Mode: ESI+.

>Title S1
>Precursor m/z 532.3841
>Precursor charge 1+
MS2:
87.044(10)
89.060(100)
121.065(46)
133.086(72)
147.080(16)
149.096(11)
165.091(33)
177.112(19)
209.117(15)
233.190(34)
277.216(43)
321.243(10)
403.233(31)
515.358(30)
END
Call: Likely CC(C)(C)CC(C)(C)c1ccc(OCCOCCOCCOCCOCCOCCOCCO)cc1 (C28H50O8, [M+NH4]+). Elutes at 10.5 min.
Peak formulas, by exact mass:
- 515.358 = C28H51O8+ (NH3 lost)
- 403.233 = C20H35O8+ (C8H19N lost)
- 277.216 = C18H29O2+
- 233.190 = C16H25O+
- 209.117 = C12H17O3+
- 165.091 = C10H13O2+
- 149.096 = C10H13O+
- 147.080 = C10H11O+
- 121.065 = C8H9O+
- 87.044 = C4H7O2+
Chance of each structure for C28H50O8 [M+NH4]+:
- 0.74 CC(C)(C)CC(C)(C)c1ccc(OCCOCCOCCOCCOCCOCCOCCO)cc1
- 0.26 none of these

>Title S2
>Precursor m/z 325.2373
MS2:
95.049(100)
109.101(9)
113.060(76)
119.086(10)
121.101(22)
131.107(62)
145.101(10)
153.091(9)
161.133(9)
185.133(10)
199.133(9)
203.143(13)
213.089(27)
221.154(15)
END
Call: Likely formula C19H32O4 ([M+H]+, ion C19H33O4+). Elutes at 10.3 min.
Peak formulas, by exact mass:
- 221.154 = C14H21O2+ (C5H12O2 lost)
- 199.133 = C11H19O3+ (C8H14O lost)
- 161.133 = C12H17+ (C7H16O4 lost)
- 153.091 = C9H13O2+ (C10H20O2 lost)
- 145.101 = C11H13+ (C8H20O4 lost)
- 131.107 = C7H15O2+ (C12H18O2 lost)
- 121.101 = C9H13+
- 119.086 = C9H11+
- 113.060 = C6H9O2+
- 109.101 = C8H13+
- 95.049 = C6H7O+

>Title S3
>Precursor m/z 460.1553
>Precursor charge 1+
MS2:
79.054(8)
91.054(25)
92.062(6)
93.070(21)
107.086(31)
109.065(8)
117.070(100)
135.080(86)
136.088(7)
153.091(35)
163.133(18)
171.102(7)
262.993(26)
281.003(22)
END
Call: Small ions: 171.102 C9H15O3+, 163.133 C8H19O3+, 135.080 C9H11O+, 117.070 C9H9+, 109.065 C7H9O+, 107.086 C8H11+, 93.070 C7H9+, 91.054 C7H7+, 79.054 C6H7+. Commonly read as 91.054 (benzyl or tropylium), though other structures fit. Elutes at 10.5 min.

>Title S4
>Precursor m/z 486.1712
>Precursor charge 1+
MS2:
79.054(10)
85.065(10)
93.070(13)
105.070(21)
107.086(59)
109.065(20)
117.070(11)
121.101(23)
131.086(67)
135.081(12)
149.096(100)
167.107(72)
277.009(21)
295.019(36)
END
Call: Best ion formula, uncertain: C24H26ClFN5O3+. This spectrum alone may not be enough to confirm it. Elutes at 10.3 min.
Peak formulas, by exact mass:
- 149.096 = C10H13O+
- 135.081 = C9H11O+
- 131.086 = C10H11+
- 121.101 = C9H13+
- 117.070 = C9H9+
- 109.065 = C7H9O+
- 107.086 = C8H11+
- 105.070 = C8H9+
- 93.070 = C7H9+
- 85.065 = C5H9O+
Chance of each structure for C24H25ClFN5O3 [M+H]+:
- 0.35 Canertinib, C=CC(=O)Nc1cc2c(Nc3ccc(F)c(Cl)c3)ncnc2cc1OCCCN1CCOCC1
- 0.65 none of these

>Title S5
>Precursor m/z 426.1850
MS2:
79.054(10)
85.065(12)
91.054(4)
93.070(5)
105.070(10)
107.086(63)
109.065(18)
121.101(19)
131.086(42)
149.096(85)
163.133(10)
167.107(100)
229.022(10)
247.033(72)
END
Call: Likely formula C18H33BrO5 ([M+NH4]+, ion C18H37BrNO5+). Elutes at 10.4 min.
Peak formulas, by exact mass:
- 229.022 = C10H14BrO+ (C8H23NO4 lost)
- 167.107 = C10H15O2+
- 163.133 = C8H19O3+
- 149.096 = C10H13O+
- 131.086 = C10H11+
- 121.101 = C9H13+
- 109.065 = C7H9O+
- 107.086 = C8H11+
- 105.070 = C8H9+
- 93.070 = C7H9+
- 91.054 = C7H7+
- 85.065 = C5H9O+
- 79.054 = C6H7+

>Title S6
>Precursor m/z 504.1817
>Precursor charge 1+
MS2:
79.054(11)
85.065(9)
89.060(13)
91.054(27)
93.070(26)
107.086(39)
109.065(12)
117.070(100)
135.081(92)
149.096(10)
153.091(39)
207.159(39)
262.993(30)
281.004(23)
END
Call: Candidate ion formulas, none certain: C20H30N3O12+ (95% of fragment height); C32H26NO5+ (89% of fragment height). Small ions: 153.091 C9H13O2+, 149.096 C10H13O+, 135.081 C9H11O+, 117.070 C9H9+, 109.065 C7H9O+, 107.086 C8H11+, 93.070 C7H9+, 91.054 C7H7+, 89.060 C4H9O2+, 85.065 C5H9O+, 79.054 C6H7+. Commonly read as 91.054 (benzyl or tropylium), though other structures fit. Elutes at 10.4 min.

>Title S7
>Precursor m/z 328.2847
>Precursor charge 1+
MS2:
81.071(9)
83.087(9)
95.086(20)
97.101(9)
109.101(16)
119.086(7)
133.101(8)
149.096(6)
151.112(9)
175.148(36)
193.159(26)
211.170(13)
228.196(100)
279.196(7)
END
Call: Composition C19H38NO3+; not identified further. This scan alone may not settle the call. Elutes at 10.3 min.
Peak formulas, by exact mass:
- 228.196 = C13H26NO2+ (C6H12O lost)
- 211.170 = C13H23O2+ (C6H15NO lost)
- 175.148 = C13H19+ (C6H19NO3 lost)
- 151.112 = C10H15O+ (C9H23NO2 lost)
- 149.096 = C10H13O+ (C9H25NO2 lost)
- 133.101 = C10H13+ (C9H25NO3 lost)
- 119.086 = C9H11+
- 109.101 = C8H13+
- 97.101 = C7H13+
- 95.086 = C7H11+

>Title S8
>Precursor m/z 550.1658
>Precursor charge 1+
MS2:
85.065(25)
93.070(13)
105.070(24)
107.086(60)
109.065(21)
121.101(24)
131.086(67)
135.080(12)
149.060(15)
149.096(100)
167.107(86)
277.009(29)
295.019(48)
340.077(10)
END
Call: Small ions: 167.107 C10H15O2+, 149.096 C10H13O+, 135.080 C9H11O+, 131.086 C10H11+, 121.101 C9H13+, 109.065 C7H9O+, 107.086 C8H11+, 105.070 C8H9+, 93.070 C7H9+, 85.065 C5H9O+. Elutes at 10.5 min.

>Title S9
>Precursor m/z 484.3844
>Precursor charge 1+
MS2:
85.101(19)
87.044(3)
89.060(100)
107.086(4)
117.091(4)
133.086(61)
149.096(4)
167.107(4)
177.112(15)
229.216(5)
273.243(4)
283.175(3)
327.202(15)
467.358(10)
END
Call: [M+NH4]+ of C24H50O8; a weak lead is CCCCCCCCCCOCCOCCOCCOCCOCCOCCOCCO or something close to it. Class: Organooxygen compounds. Elutes at 10.4 min.
Peak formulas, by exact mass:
- 467.358 = C24H51O8+ (NH3 lost)
- 327.202 = C14H31O8+ (C10H23N lost)
- 229.216 = C14H29O2+
- 177.112 = C8H17O4+
- 133.086 = C6H13O3+
- 89.060 = C4H9O2+
- 85.101 = C6H13+
Chance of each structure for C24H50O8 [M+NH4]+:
- 0.65 CCCCCCCCCCOCCOCCOCCOCCOCCOCCOCCO
- 0.35 none of these

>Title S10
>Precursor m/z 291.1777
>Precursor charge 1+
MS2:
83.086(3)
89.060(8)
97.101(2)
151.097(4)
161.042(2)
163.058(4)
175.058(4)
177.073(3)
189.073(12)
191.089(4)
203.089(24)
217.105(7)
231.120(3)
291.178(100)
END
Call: Best ion formula, uncertain: C18H27OS+. Elutes at 10.3 min.
Peak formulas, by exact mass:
- 291.178 = C18H27OS+ (precursor)
- 231.120 = C15H19S+ (C3H8O lost)
- 217.105 = C14H17S+ (C4H10O lost)
- 203.089 = C13H15S+ (C5H12O lost)
- 191.089 = C12H15S+ (C6H12O lost)
- 189.073 = C12H13S+ (C6H14O lost)
- 177.073 = C11H13S+ (C7H14O lost)
- 175.058 = C11H11S+ (C7H16O lost)
- 163.058 = C10H11S+ (C8H16O lost)
- 161.042 = C10H9S+ (C8H18O lost)
- 97.101 = C7H13+ (C11H14OS lost)
- 83.086 = C6H11+

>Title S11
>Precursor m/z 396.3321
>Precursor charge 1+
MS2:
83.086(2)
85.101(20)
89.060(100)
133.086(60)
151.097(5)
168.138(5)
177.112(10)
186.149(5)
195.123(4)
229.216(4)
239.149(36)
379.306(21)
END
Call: [M+NH4]+ of C20H42O6; a weak lead is 2-[2-[2-[2-(2-decoxyethoxy)ethoxy]ethoxy]ethoxy]ethanol, CCCCCCCCCCOCCOCCOCCOCCOCCO or something close to it. Elutes at 10.4 min.
Peak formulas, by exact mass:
- 379.306 = C20H43O6+ (NH3 lost)
- 239.149 = C10H23O6+ (C10H23N lost)
- 186.149 = C10H20NO2+
- 177.112 = C8H17O4+
- 168.138 = C10H18NO+
- 151.097 = C6H15O4+
- 133.086 = C6H13O3+
- 89.060 = C4H9O2+
- 85.101 = C6H13+
Chance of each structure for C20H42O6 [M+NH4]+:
- 0.51 2-[2-[2-[2-(2-decoxyethoxy)ethoxy]ethoxy]ethoxy]ethanol, CCCCCCCCCCOCCOCCOCCOCCOCCO
- 0.06 CCCCC(C)CCCCOCCOCCOCCOCCOCCO
- 0.05 CCCCCCC(C)CCOCCOCCOCCOCCOCCO
- 0.04 CC(C)CCCCCCCOCCOCCOCCOCCOCCO
- 0.04 CCCCCC(C)CCCOCCOCCOCCOCCOCCO
- 0.30 none of these

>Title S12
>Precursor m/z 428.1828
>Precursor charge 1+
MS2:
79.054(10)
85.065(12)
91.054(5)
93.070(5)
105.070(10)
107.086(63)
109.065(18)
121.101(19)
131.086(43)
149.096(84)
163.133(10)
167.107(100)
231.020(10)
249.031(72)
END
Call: Small ions: 163.133 C8H19O3+, 149.096 C10H13O+, 131.086 C10H11+, 121.101 C9H13+, 109.065 C7H9O+, 107.086 C8H11+, 105.070 C8H9+, 93.070 C7H9+, 85.065 C5H9O+, 79.054 C6H7+. Elutes at 10.4 min.

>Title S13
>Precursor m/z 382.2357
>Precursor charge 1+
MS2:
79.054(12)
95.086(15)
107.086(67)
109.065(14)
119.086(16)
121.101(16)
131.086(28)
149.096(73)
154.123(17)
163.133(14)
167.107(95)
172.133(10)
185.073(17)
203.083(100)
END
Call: Candidate ion formulas, none certain: C17H37NO6P+ (100% of fragment height). Small ions: 172.133 C9H18NO2+, 167.107 C10H15O2+, 163.133 C8H19O3+, 154.123 C9H16NO+, 149.096 C10H13O+, 131.086 C10H11+, 121.101 C9H13+, 119.086 C9H11+, 109.065 C7H9O+, 107.086 C8H11+, 95.086 C7H11+, 79.054 C6H7+. Elutes at 10.2 min.

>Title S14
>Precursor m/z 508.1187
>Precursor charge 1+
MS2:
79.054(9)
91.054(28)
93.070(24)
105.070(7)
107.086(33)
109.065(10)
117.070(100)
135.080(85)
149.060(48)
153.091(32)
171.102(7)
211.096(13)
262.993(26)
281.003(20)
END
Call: Small ions: 171.102 C9H15O3+, 153.091 C9H13O2+, 135.080 C9H11O+, 117.070 C9H9+, 109.065 C7H9O+, 107.086 C8H11+, 105.070 C8H9+, 93.070 C7H9+, 91.054 C7H7+, 79.054 C6H7+. Commonly read as 91.054 (benzyl or tropylium), though other structures fit. Elutes at 10.4 min.

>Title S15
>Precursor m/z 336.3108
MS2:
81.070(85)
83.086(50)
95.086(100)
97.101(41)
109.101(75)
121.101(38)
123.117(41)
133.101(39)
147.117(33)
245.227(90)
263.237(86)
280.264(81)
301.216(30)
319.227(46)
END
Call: Likely formula C18H38O4 ([M+NH4]+, ion C18H42NO4+). Elutes at 10.5 min.
Peak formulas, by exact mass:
- 147.117 = C11H15+ (C7H27NO4 lost)
- 133.101 = C10H13+
- 123.117 = C9H15+
- 121.101 = C9H13+
- 109.101 = C8H13+
- 97.101 = C7H13+
- 95.086 = C7H11+
- 83.086 = C6H11+
- 81.070 = C6H9+

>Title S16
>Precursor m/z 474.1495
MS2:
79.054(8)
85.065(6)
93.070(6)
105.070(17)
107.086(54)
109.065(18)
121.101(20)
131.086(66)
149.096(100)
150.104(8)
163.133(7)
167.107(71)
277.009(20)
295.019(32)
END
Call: Small ions: 167.107 C10H15O2+, 163.133 C8H19O3+, 149.096 C10H13O+, 131.086 C10H11+, 121.101 C9H13+, 109.065 C7H9O+, 107.086 C8H11+, 105.070 C8H9+, 93.070 C7H9+, 85.065 C5H9O+, 79.054 C6H7+. Elutes at 10.3 min.

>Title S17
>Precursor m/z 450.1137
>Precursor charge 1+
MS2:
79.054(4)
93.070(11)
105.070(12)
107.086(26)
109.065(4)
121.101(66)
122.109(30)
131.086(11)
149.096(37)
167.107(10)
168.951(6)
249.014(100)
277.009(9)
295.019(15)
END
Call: Candidate ion formulas, none certain: C28H17FNO4+ (94% of fragment height); C22H25ClNO5S+ (100% of fragment height). Small ions: 167.107 C10H15O2+, 149.096 C10H13O+, 131.086 C10H11+, 121.101 C9H13+, 107.086 C8H11+, 105.070 C8H9+, 93.070 C7H9+. Elutes at 10.2 min.

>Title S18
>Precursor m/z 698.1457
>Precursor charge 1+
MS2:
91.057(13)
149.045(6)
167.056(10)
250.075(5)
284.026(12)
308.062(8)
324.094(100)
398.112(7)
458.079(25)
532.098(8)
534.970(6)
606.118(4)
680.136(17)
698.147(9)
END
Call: Losses from the precursor: H2O to 680.136. Small ions: 149.045 C5H9O5+. Elutes at 10.5 min.

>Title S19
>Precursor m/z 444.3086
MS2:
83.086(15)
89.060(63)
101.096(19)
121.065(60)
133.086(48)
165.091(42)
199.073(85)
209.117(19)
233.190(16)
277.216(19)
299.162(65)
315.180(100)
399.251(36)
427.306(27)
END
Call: Best ion formula, uncertain: C20H47NO7P+. This scan alone may not settle the call. Elutes at 10.5 min.
Peak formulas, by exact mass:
- 399.251 = C18H40O7P+ (C2H7N lost)
- 299.162 = C12H28O6P+ (C8H19NO lost)
- 277.216 = C18H29O2+ (C2H18NO5P lost)
- 233.190 = C16H25O+
- 209.117 = C12H17O3+
- 199.073 = C6H16O5P+
- 165.091 = C10H13O2+
- 133.086 = C6H13O3+
- 121.065 = C8H9O+
- 101.096 = C6H13O+
- 89.060 = C4H9O2+
- 83.086 = C6H11+

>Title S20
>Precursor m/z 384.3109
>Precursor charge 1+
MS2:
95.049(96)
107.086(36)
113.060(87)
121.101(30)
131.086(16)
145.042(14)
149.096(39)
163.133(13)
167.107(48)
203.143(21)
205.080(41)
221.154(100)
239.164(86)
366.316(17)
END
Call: Composition C22H42NO4+; not identified further. This ion alone may not settle the call. Elutes at 10.2 min.
Peak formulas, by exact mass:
- 239.164 = C14H23O3+ (C8H19NO lost)
- 203.143 = C14H19O+ (C8H23NO3 lost)
- 167.107 = C10H15O2+
- 163.133 = C8H19O3+
- 149.096 = C10H13O+
- 131.086 = C10H11+
- 121.101 = C9H13+
- 113.060 = C6H9O2+
- 107.086 = C8H11+
- 95.049 = C6H7O+

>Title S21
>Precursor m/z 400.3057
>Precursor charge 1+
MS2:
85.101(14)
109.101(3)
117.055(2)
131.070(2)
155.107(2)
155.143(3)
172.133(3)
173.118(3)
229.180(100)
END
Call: Best ion formula, uncertain: C22H42NO5+. Elutes at 10.5 min.
Peak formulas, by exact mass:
- 229.180 = C13H25O3+ (C9H17NO2 lost)
- 85.101 = C6H13+

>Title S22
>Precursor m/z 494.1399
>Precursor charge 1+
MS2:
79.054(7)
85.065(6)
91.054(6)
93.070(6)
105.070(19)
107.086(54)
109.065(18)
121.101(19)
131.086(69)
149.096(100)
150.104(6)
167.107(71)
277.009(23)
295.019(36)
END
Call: Candidate ion formulas, none certain: C17H30NNaO12P+ (100% of fragment height); C21H24N3O11+ (97% of fragment height). Small ions: 167.107 C10H15O2+, 149.096 C10H13O+, 131.086 C10H11+, 121.101 C9H13+, 109.065 C7H9O+, 107.086 C8H11+, 105.070 C8H9+, 93.070 C7H9+, 91.054 C7H7+, 85.065 C5H9O+, 79.054 C6H7+. Elutes at 10.5 min.

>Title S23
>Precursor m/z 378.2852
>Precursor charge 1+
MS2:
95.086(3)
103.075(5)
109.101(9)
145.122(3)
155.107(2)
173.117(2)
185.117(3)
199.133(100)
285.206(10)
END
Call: Likely formula C19H36O6 ([M+NH4]+, ion C19H40NO6+). Elutes at 10.4 min.
Peak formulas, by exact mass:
- 285.206 = C16H29O4+ (C3H11NO2 lost)
- 199.133 = C11H19O3+ (C8H21NO3 lost)
- 109.101 = C8H13+
- 103.075 = C5H11O2+

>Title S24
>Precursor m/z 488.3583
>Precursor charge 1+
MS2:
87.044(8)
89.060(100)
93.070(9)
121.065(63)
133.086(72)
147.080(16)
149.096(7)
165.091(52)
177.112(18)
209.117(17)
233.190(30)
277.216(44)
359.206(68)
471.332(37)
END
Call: Likely CC(C)(C)CC(C)(C)c1ccc(OCCOCCOCCOCCOCCOCCO)cc1 (C26H46O7, [M+NH4]+). Class: Benzene and substituted derivatives. Elutes at 10.5 min.
Peak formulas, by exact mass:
- 471.332 = C26H47O7+ (NH3 lost)
- 359.206 = C18H31O7+ (C8H19N lost)
- 233.190 = C16H25O+
- 209.117 = C12H17O3+
- 165.091 = C10H13O2+
- 149.096 = C10H13O+
- 147.080 = C10H11O+
- 121.065 = C8H9O+
- 93.070 = C7H9+
- 87.044 = C4H7O2+
Chance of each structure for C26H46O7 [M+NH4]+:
- 0.77 CC(C)(C)CC(C)(C)c1ccc(OCCOCCOCCOCCOCCOCCO)cc1
- 0.23 none of these

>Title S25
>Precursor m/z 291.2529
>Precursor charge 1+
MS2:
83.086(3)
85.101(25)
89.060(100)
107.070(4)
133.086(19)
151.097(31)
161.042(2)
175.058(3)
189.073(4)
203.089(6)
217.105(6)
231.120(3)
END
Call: [M+H]+ of C16H34O4; a weak lead is 2-[2-(2-decoxyethoxy)ethoxy]ethanol, CCCCCCCCCCOCCOCCOCCO or something close to it. Elutes at 10.4 min.
Peak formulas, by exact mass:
- 151.097 = C6H15O4+ (C10H20 lost)
- 107.070 = C4H11O3+ (C12H24O lost)
- 85.101 = C6H13+
Chance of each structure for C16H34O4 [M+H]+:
- 0.55 2-[2-(2-decoxyethoxy)ethoxy]ethanol, CCCCCCCCCCOCCOCCOCCO
- 0.07 2-[2-[2-(8-methylnonoxy)ethoxy]ethoxy]ethanol, CC(C)CCCCCCCOCCOCCOCCO
- 0.03 2-[2-[2-(3-methylnonoxy)ethoxy]ethoxy]ethanol, CCCCCCC(C)CCOCCOCCOCCO
- 0.03 2-[2-[2-(7-methylnonoxy)ethoxy]ethoxy]ethanol, CCC(C)CCCCCCOCCOCCOCCO
- 0.32 none of these

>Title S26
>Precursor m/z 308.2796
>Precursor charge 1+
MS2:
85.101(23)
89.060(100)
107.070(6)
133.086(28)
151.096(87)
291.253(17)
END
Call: [M+NH4]+ of C16H34O4; a weak lead is 2-[2-(2-decoxyethoxy)ethoxy]ethanol, CCCCCCCCCCOCCOCCOCCO or something close to it. Elutes at 10.4 min.
Peak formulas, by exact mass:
- 291.253 = C16H35O4+ (NH3 lost)
- 151.096 = C6H15O4+ (C10H23N lost)
- 107.070 = C4H11O3+
- 85.101 = C6H13+
Chance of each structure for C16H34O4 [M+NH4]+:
- 0.56 2-[2-(2-decoxyethoxy)ethoxy]ethanol, CCCCCCCCCCOCCOCCOCCO
- 0.11 2-[2-[2-(8-methylnonoxy)ethoxy]ethoxy]ethanol, CC(C)CCCCCCCOCCOCCOCCO
- 0.33 none of these

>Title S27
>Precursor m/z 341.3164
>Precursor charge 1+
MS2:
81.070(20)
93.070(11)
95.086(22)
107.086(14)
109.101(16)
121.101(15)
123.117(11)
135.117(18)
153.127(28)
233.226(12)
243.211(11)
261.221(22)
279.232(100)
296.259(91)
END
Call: Best ion formula, uncertain: C20H41N2O2+. This ion alone may not settle the call. Elutes at 10.4 min.
Peak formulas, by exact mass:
- 296.259 = C18H34NO2+ (C2H7N lost)
- 233.226 = C17H29+ (C3H12N2O2 lost)
- 153.127 = C10H17O+ (C10H24N2O lost)
- 135.117 = C10H15+
- 123.117 = C9H15+
- 121.101 = C9H13+
- 109.101 = C8H13+
- 107.086 = C8H11+
- 95.086 = C7H11+
- 93.070 = C7H9+
- 81.070 = C6H9+

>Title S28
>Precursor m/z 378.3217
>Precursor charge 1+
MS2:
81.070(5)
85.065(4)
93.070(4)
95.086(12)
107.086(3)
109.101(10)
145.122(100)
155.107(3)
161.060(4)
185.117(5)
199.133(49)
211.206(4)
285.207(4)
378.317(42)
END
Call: Likely formula C20H40O5 ([M+NH4]+, ion C20H44NO5+). This scan alone may not settle the call. Elutes at 10.4 min.
Peak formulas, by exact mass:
- 199.133 = C11H19O3+ (C9H25NO2 lost)
- 185.117 = C10H17O3+ (C10H27NO2 lost)
- 145.122 = C8H17O2+
- 109.101 = C8H13+
- 95.086 = C7H11+
- 93.070 = C7H9+
- 81.070 = C6H9+
Chance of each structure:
- 0.44 1,6,11,16,21-pentaoxacyclopentacosane, C1CCOCCCCOCCCCOCCCCOCCCCOC1 as [M+NH4]+
- 0.04 4-[4-[4-[4-(4-aminobutoxy)butoxy]butoxy]butoxy]butan-1-ol, NCCCCOCCCCOCCCCOCCCCOCCCCO as [M+H]+
- 0.52 none of these

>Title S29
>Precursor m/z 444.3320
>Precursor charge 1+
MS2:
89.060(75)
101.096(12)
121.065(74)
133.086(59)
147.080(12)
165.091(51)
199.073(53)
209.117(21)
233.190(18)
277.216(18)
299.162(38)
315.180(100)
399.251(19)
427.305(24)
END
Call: [M+NH4]+ of C24H42O6; a weak lead is CC(C)(C)CC(C)(C)c1ccc(OCCOCCOCCOCCOCCO)cc1 or something close to it. Elutes at 10.5 min.
Peak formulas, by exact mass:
- 427.305 = C24H43O6+ (NH3 lost)
- 315.180 = C16H27O6+ (C8H19N lost)
- 233.190 = C16H25O+
- 209.117 = C12H17O3+
- 165.091 = C10H13O2+
- 147.080 = C10H11O+
- 121.065 = C8H9O+
- 101.096 = C6H13O+
Chance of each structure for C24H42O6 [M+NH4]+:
- 0.35 CC(C)(C)CC(C)(C)c1ccc(OCCOCCOCCOCCOCCO)cc1
- 0.65 none of these

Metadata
Source given for the study: environmental samples
Acquired on: Q Exactive
Study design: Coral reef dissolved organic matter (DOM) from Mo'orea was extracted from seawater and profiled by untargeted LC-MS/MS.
Setting: coral reef, Mo'orea
Method: Q Exactive LC-MS/MS, PPL extract
Material: seawater DOM (PPL extract)
Study: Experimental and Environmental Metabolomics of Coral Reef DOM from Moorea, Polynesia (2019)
